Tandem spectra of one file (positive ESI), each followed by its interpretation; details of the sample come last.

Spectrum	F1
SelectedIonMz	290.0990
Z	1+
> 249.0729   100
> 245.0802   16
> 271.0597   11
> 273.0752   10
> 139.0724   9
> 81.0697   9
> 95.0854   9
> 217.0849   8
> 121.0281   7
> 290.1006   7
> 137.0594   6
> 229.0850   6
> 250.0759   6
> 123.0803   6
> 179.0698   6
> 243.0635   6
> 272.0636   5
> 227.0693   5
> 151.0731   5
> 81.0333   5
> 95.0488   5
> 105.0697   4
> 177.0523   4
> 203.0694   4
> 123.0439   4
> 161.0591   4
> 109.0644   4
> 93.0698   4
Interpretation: Ion formula probably C13H17NNaO5+. Confidence 0.57. Observed at 2.1 min.
Peak assignments: 290.1006 = precursor | 249.0729 = C11H14NaO5+ (loss of C2H3N) | 217.0849 = C13H13O3+ (loss of H4NNaO2) | 203.0694 = C12H11O3+ (loss of CH6NNaO2) | 179.0698 = C10H11O3+ | 177.0523 = C8H10NaO3+ | 151.0731 = C7H12NaO2+ | 139.0724 = C6H12NaO2+ | 137.0594 = C8H9O2+ | 123.0803 = C8H11O+ | 121.0281 = C7H5O2+ | 105.0697 = C8H9+ | 95.0854 = C7H11+ | 95.0488 = C6H7O+ | 81.0697 = C6H9+ | 81.0333 = C5H5O+

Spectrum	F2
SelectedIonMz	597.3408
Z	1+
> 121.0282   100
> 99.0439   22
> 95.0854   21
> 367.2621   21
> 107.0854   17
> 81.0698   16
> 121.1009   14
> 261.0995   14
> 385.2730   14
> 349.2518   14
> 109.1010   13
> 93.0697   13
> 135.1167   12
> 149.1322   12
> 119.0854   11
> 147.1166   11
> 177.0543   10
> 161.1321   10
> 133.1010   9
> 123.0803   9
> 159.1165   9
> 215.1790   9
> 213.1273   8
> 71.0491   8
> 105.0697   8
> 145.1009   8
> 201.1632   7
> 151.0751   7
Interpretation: Ion formula probably C35H49O8+. Confidence 0.77. Observed at 6.5 min.
Peak assignments: 385.2730 = C25H37O3+ | 367.2621 = C25H35O2+ | 349.2518 = C25H33O+ | 215.1790 = C16H23+ | 213.1273 = C15H17O+ | 201.1632 = C15H21+ | 177.0543 = C10H9O3+ | 161.1321 = C12H17+ | 159.1165 = C12H15+ | 151.0751 = C9H11O2+ | 149.1322 = C11H17+ | 147.1166 = C11H15+ | 145.1009 = C11H13+ | 135.1167 = C10H15+ | 133.1010 = C10H13+ | 123.0803 = C8H11O+ | 121.0282 = C7H5O2+ | 119.0854 = C9H11+ | 109.1010 = C8H13+ | 107.0854 = C8H11+ | 105.0697 = C8H9+ | 99.0439 = C5H7O2+ | 95.0854 = C7H11+ | 93.0697 = C7H9+ | 81.0698 = C6H9+ | 71.0491 = C4H7O+

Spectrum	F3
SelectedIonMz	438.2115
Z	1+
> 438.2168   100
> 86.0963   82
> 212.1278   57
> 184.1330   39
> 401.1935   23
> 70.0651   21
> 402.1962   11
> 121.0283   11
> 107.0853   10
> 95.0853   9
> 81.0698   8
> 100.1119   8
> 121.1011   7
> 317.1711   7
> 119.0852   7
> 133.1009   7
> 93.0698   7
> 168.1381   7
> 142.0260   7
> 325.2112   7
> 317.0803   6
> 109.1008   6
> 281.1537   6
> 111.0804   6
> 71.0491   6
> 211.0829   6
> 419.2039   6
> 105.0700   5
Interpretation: Ion formula probably C22H32NO8+. This spectrum alone may not be enough to confirm it. Confidence 0.56. Observed at 4.5 min.
Peak assignments: 281.1537 = C19H21O2+ | 212.1278 = C11H18NO3+ | 184.1330 = C10H18NO2+ | 168.1381 = C10H18NO+ | 133.1009 = C10H13+ | 121.0283 = C7H5O2+ | 119.0852 = C9H11+ | 111.0804 = C7H11O+ | 109.1008 = C8H13+ | 107.0853 = C8H11+ | 105.0700 = C8H9+ | 95.0853 = C7H11+ | 93.0698 = C7H9+ | 81.0698 = C6H9+ | 71.0491 = C4H7O+

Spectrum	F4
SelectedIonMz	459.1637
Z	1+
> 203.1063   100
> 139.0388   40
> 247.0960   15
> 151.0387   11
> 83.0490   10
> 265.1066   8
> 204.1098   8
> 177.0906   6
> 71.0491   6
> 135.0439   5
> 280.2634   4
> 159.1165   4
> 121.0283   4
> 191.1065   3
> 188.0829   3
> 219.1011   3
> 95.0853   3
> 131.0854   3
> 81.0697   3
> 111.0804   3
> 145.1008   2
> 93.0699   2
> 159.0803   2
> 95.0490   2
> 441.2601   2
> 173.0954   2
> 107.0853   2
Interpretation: Formula candidates: C24H27O9+, score 0.90. Assuming C24H27O9+: fragments: 265.1066 C14H17O5+, 247.0960 C14H15O4+, 203.1063 C13H15O2+, 177.0906 C11H13O2+, 151.0387 C8H7O3+, 139.0388 C7H7O3+, 135.0439 C8H7O2+, 83.0490 C5H7O+, 71.0491 C4H7O+. Observed at 5.4 min.

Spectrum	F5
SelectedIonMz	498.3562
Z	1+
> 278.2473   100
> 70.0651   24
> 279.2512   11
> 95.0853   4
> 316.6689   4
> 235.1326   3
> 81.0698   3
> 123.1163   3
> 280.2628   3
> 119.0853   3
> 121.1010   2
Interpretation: Ion formula probably C31H48NO4+. Confidence 0.61. Observed at 5.4 min.
Peak assignments: 278.2473 = C18H32NO+ | 70.0651 = C4H8N+

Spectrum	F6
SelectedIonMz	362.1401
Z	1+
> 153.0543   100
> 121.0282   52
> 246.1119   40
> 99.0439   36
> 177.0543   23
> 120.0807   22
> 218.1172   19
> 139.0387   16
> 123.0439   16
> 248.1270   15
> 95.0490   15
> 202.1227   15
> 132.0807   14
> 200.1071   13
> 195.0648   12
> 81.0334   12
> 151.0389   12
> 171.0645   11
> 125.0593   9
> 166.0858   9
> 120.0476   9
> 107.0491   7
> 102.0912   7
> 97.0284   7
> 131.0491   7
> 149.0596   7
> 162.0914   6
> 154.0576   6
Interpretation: Reads as calcium adduct ion (CaC15H29NO4Cl+). Confidence 0.52. Observed at 2.8 min.

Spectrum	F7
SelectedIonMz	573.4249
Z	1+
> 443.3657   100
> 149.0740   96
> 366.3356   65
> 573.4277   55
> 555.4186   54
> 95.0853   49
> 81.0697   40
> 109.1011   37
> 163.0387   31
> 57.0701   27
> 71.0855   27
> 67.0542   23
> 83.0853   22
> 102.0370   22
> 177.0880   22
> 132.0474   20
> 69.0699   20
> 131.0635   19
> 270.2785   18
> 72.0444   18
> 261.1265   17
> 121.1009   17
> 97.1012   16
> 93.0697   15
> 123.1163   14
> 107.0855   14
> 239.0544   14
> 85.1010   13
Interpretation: Small ions: 123.1163 C9H15+, 109.1011 C8H13+, 107.0855 C8H11+, 97.1012 C7H13+, 95.0853 C7H11+, 93.0697 C7H9+, 85.1010 C6H13+, 83.0853 C6H11+, 81.0697 C6H9+, 72.0444 C3H6NO+, 71.0855 C5H11+, 69.0699 C5H9+, 67.0542 C5H7+, 57.0701 C4H9+. Observed at 9.4 min.

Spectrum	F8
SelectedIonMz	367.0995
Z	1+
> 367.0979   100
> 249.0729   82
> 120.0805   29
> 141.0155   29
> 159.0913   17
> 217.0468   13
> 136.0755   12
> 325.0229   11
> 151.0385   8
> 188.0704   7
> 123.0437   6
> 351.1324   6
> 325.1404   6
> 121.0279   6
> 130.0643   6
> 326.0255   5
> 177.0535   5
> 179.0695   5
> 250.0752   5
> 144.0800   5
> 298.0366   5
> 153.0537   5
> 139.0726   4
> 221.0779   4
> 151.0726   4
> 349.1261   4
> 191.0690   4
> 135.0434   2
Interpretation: Small ions: 159.0913 C10H11N2+, 144.0800 C10H10N+, 136.0755 C8H10NO+, 130.0643 C9H8N+, 123.0437 C7H7O2+, 120.0805 C8H10N+. Commonly read as 159.0913 (tryptophan immonium), 120.0805 (phenylalanine immonium), though other structures fit. Observed at 2.8 min.

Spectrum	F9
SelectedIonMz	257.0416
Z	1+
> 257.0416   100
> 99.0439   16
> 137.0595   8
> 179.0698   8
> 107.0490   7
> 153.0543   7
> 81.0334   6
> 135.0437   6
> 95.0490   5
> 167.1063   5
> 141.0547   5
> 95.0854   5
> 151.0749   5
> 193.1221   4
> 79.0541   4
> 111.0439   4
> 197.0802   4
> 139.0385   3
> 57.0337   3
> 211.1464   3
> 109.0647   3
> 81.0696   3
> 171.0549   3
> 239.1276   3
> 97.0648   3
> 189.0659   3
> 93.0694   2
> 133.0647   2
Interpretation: Small ions: 153.0543 C8H9O3+, 139.0385 C7H7O3+, 137.0595 C8H9O2+, 111.0439 C6H7O2+, 107.0490 C7H7O+, 99.0439 C5H7O2+, 97.0648 C6H9O+, 95.0490 C6H7O+, 81.0334 C5H5O+, 79.0541 C6H7+, 57.0337 C3H5O+. Observed at 3.8 min.

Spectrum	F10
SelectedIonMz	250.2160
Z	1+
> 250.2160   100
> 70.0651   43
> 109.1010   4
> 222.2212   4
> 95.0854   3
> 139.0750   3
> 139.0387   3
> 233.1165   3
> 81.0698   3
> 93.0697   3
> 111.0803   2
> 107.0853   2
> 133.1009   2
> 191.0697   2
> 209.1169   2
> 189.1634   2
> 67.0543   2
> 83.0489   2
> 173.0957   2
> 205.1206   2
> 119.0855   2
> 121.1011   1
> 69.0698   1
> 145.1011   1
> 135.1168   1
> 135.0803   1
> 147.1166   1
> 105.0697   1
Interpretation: Formula candidates: C16H28NO+, score 0.64. Top candidate: [M+H]+ of C16H27NO. Assuming C16H28NO+: fragments: 222.2212 C15H28N+, 189.1634 C14H21+, 133.1009 C10H13+, 111.0803 C7H11O+, 109.1010 C8H13+, 107.0853 C8H11+, 95.0854 C7H11+, 93.0697 C7H9+, 83.0489 C5H7O+, 81.0698 C6H9+, 70.0651 C4H8N+, 67.0543 C5H7+. Observed at 4.7 min.

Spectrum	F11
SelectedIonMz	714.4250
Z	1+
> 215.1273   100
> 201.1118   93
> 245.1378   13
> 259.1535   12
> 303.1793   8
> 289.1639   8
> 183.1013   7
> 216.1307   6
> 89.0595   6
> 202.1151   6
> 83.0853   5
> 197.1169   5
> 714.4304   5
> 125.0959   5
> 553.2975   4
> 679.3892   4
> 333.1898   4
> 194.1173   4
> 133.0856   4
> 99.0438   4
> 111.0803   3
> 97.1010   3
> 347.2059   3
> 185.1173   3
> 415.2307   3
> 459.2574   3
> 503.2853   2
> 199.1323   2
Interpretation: C33H64NO15+; most likely C33H60O15 as [M+NH4]+. No structure assigned. Class: Carboxylic acids and derivatives. Confidence 0.79. Observed at 5.1 min.
Candidates for C33H60O15 [M+NH4]+, with the chance of each: O=C(O)CCCCCCCC(=O)OCCOCCOCCOCCOCCOCCOCCOCCOC(=O)CCCCCCC(=O)O (in silico): 0.17 | not listed: 0.83
Peak assignments: 714.4304 = precursor | 679.3892 = C33H59O14+ (loss of H2O + NH3) | 303.1793 = C15H27O6+ | 289.1639 = C14H25O6+ | 259.1535 = C13H23O5+ | 245.1378 = C12H21O5+ | 215.1273 = C11H19O4+ | 201.1118 = C10H17O4+ | 197.1169 = C11H17O3+ | 183.1013 = C10H15O3+ | 125.0959 = C8H13O+ | 89.0595 = C4H9O2+ | 83.0853 = C6H11+

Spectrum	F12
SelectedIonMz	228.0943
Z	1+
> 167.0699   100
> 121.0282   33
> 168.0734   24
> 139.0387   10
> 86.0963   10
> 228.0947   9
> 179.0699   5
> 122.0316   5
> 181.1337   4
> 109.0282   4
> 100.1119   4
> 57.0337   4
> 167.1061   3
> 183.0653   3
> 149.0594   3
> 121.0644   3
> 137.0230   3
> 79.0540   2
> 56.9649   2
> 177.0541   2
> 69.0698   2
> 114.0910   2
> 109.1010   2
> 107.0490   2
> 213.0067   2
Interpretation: Not annotated. Observed at 2.1 min.

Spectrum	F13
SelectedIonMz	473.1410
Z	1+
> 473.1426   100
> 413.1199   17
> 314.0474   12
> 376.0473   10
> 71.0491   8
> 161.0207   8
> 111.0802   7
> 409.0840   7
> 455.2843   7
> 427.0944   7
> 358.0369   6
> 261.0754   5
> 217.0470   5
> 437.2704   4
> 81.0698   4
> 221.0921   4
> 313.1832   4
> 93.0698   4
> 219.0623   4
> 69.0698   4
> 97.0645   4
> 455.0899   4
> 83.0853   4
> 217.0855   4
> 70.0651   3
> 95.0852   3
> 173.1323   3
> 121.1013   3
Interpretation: Precursor loses C2H4O2 to 413.1199. Small ions: 173.1323 C13H17+, 111.0802 C7H11O+, 97.0645 C6H9O+, 95.0852 C7H11+, 93.0698 C7H9+, 83.0853 C6H11+, 81.0698 C6H9+, 71.0491 C4H7O+, 70.0651 C4H8N+, 69.0698 C5H9+. Commonly read as 70.0651 (proline immonium), though other structures fit. Observed at 4.7 min.

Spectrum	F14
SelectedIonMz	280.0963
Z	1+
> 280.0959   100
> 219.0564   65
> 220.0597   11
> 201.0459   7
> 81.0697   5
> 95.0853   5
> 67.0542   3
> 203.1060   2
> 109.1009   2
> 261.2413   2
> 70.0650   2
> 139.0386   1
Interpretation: Ion formula probably C18H16OP+. The selected precursor is its M+1 isotope peak. Observed at 5.0 min.

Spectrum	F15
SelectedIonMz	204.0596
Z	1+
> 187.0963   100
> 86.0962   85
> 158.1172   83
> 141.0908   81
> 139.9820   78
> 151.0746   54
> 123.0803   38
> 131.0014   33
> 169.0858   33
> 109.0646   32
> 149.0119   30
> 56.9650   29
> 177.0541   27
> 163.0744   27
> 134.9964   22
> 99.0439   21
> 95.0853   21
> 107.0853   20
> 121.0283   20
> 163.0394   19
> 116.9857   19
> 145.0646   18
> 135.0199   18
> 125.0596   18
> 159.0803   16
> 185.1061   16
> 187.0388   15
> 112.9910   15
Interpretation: Unassigned. Observed at 2.8 min.

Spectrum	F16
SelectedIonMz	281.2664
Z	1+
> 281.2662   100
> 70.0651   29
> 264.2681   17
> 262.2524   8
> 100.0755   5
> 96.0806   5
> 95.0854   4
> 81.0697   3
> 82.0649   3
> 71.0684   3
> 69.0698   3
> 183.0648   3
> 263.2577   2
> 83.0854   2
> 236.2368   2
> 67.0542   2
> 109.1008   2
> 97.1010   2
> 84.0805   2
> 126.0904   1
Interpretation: Ion formula probably C18H34NO+. The selected precursor is its M+1 isotope peak. Confidence 0.71. Observed at 5.5 min.

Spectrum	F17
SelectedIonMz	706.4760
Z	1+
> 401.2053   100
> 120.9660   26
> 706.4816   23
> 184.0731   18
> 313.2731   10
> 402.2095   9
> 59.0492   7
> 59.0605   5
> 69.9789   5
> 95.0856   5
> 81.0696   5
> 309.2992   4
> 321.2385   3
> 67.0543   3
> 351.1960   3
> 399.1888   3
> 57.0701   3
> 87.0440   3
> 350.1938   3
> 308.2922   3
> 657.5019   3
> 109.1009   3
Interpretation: Small ions: 95.0856 C7H11+, 81.0696 C6H9+, 59.0605 C2H7N2+, 59.0492 C3H7O+. Observed at 9.3 min.

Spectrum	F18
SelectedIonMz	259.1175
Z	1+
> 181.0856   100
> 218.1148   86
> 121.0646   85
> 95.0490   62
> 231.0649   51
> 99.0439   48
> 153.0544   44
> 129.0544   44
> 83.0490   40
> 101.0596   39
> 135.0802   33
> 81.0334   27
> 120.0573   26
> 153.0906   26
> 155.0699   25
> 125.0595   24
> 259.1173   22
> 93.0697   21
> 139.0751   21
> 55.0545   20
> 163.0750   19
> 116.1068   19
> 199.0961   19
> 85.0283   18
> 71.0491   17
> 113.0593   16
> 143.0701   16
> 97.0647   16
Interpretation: Ion formula probably C12H19O6+. Confidence 0.80. Observed at 3.0 min.
Candidates for C12H18O6 [M+H]+, with the chance of each: Trichocladinol H, COC(=O)C12C(C(C)=O)OC(CC(O)C1O)C2C: 0.14 | 8alpha-Acetoxy-5alpha-hydroxy-7-oxodecan-10-olide, CC(=O)OC1CC(C)OC(=O)CCC(O)CC1=O: 0.11 | not listed: 0.75
Peak assignments: 259.1173 = precursor | 199.0961 = C10H15O4+ (loss of C2H4O2) | 181.0856 = C10H13O3+ (loss of C2H6O3) | 163.0750 = C10H11O2+ (loss of C2H8O4) | 155.0699 = C8H11O3+ | 153.0906 = C9H13O2+ | 153.0544 = C8H9O3+ | 143.0701 = C7H11O3+ | 139.0751 = C8H11O2+ | 135.0802 = C9H11O+ | 129.0544 = C6H9O3+ | 125.0595 = C7H9O2+ | 121.0646 = C8H9O+ | 120.0573 = C8H8O+• | 113.0593 = C6H9O2+ | 101.0596 = C5H9O2+ | 99.0439 = C5H7O2+ | 97.0647 = C6H9O+ | 95.0490 = C6H7O+ | 93.0697 = C7H9+ | 85.0283 = C4H5O2+ | 83.0490 = C5H7O+ | 81.0334 = C5H5O+ | 71.0491 = C4H7O+ | 55.0545 = C4H7+

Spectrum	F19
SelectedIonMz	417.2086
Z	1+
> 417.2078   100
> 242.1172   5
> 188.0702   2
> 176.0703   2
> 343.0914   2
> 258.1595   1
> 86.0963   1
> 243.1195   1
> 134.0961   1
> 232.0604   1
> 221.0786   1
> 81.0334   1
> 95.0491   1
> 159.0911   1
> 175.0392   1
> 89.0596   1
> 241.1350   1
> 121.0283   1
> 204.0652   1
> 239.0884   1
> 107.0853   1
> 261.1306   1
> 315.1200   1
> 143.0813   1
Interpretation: Small ions: 159.0911 C10H11N2+, 143.0813 C6H11N2O2+, 134.0961 C9H12N+, 107.0853 C8H11+, 95.0491 C6H7O+, 89.0596 C4H9O2+, 86.0963 C5H12N+, 81.0334 C5H5O+. Commonly read as 86.0963 (leucine or isoleucine immonium), though other structures fit. Observed at 3.8 min.

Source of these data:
Source: Alternaria
MS platform: Q Exactive
Preparation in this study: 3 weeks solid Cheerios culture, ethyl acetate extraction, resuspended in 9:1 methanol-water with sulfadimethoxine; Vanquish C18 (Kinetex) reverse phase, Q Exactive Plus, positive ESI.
Time: 3 weeks
Material: fungal culture extract
Method: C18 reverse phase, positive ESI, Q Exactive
Extract: ethyl acetate
Title: Chemical and Genetic Fungal Diversity
Repository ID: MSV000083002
